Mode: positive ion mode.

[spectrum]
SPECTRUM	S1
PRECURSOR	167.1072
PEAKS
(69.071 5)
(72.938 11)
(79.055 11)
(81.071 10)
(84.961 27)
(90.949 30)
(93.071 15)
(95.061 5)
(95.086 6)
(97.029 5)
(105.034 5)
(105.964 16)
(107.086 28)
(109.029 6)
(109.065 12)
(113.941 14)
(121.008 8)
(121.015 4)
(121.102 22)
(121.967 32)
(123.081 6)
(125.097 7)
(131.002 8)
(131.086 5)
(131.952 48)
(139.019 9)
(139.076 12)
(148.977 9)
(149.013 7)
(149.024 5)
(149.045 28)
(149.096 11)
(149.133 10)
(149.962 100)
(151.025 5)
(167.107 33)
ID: Ion C10H15O2+, likely [M+H]+ of C10H14O2; structure open. Much of the strong signal is not assigned to this ion. Eluted at 204 s.

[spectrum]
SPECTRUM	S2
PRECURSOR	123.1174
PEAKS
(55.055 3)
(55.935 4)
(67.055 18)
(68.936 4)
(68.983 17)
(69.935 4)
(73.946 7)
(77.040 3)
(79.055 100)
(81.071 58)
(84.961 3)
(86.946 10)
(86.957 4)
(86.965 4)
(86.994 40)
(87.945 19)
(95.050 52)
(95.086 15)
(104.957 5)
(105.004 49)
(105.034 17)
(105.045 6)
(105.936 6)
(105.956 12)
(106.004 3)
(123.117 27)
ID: Ion formula C9H15+; adduct and structure open. Another ion of the same compound would help confirm this. Eluted at 206 s.

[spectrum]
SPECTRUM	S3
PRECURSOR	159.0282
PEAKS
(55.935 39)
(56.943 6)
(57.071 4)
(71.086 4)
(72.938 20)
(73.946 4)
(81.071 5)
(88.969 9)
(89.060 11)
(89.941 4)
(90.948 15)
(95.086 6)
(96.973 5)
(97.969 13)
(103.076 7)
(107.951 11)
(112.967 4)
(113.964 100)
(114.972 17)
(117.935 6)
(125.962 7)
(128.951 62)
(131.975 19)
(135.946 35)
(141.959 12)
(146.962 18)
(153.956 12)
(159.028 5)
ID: Reads as inorganic or metal-containing ion. Confidence 0.80. Eluted at 205 s.

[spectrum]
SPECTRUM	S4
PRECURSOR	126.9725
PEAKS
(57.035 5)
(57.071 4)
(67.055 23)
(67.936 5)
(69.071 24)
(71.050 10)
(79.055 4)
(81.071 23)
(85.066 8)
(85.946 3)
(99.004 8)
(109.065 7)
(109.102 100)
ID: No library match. No confident formula. Eluted at 203 s.

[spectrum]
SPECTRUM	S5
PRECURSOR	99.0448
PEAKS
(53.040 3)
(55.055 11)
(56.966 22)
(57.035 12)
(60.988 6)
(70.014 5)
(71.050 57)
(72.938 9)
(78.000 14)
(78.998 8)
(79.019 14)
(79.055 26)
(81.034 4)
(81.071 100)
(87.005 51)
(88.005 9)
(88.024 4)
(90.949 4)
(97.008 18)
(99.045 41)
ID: Tentative composition C5H7O2+. Much of the strong signal is not assigned to this ion. Eluted at 206 s.

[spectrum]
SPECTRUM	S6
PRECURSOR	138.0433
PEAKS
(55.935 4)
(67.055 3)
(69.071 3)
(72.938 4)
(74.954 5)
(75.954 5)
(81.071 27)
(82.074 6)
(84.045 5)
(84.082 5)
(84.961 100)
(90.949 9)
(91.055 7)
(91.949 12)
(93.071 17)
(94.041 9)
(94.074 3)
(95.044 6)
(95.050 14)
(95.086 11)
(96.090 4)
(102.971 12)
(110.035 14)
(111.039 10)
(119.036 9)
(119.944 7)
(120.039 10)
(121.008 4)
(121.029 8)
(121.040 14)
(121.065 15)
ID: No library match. No confident formula. Fragments with one fitting formula: 110.035 C4H4N3O+. Eluted at 206 s.

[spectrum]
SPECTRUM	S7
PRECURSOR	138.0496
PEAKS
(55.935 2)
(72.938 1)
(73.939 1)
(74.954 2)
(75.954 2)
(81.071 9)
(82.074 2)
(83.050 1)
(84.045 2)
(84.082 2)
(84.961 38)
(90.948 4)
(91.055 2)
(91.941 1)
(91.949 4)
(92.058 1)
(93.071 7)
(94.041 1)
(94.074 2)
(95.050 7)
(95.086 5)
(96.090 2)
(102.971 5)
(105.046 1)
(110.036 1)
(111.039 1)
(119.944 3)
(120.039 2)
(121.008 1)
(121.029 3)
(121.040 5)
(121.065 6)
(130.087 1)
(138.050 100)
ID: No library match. No confident formula. Fragments with one fitting formula: 93.071 C7H9+. Eluted at 203 s.

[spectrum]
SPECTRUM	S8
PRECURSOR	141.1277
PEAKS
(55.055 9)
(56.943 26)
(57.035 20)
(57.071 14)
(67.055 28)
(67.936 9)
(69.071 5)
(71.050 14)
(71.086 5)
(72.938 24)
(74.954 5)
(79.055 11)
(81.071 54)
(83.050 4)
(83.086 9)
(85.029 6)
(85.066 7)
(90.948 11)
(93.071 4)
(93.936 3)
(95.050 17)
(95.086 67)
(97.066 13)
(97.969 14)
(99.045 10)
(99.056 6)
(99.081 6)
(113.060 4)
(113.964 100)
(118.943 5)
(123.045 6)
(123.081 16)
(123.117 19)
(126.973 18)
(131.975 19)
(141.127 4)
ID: Ion C9H17O+, likely [M+H]+ of C9H16O; structure open. Eluted at 206 s.

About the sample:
Source given for the study: C57BL/6
Mass spectrometer: Q-Exactive
Study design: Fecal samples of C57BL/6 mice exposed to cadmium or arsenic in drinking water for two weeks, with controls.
Method: nanoLC Q-Exactive positive DDA
Study: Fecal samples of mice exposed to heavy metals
